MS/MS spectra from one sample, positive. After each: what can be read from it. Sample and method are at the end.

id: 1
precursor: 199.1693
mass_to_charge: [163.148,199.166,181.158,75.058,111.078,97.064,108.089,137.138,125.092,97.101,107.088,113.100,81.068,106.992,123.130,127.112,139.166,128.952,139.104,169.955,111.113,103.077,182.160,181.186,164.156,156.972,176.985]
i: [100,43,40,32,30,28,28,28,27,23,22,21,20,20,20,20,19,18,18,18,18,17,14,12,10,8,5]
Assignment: Tentatively 5-Dodecanolide, CCCCCCCC1CCCC(=O)O1 or a related isomer (C12H22O2, [M+H]+). Some main peaks are unassigned, so the spectrum may be mixed. Observed at 4.9 min.

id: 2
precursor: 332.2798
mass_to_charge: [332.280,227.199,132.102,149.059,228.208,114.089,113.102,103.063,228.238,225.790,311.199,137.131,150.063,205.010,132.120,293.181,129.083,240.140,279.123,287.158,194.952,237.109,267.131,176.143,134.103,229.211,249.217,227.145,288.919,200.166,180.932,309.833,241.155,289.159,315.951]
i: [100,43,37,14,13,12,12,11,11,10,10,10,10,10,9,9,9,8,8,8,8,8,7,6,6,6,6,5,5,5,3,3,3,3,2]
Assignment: Best ion formula, uncertain: C18H38NO4+. Observed at 5.2 min.

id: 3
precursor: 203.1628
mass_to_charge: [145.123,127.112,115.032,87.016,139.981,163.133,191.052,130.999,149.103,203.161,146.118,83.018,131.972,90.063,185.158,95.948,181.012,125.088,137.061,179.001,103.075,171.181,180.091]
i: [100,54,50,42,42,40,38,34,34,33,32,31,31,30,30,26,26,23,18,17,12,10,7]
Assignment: Ion formula C11H23O3+; adduct and structure open. A better scan would help confirm this. Some main peaks are unassigned, so the spectrum may be mixed. Observed at 5.2 min.

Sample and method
Source given for the study: Homo sapiens
MS platform: maXis
Study design: Personal beauty products brought in by volunteers were analysed by LC-MS/MS to catalogue ingredients that later appear on skin. The products were sampled before the study (T0) and when volunteers returned to their normal routine (weeks 7-9). Each run is one product from one volunteer.
Sample metadata: material: personal beauty product; method: UPLC-Q-TOF maXis positive mode
Study: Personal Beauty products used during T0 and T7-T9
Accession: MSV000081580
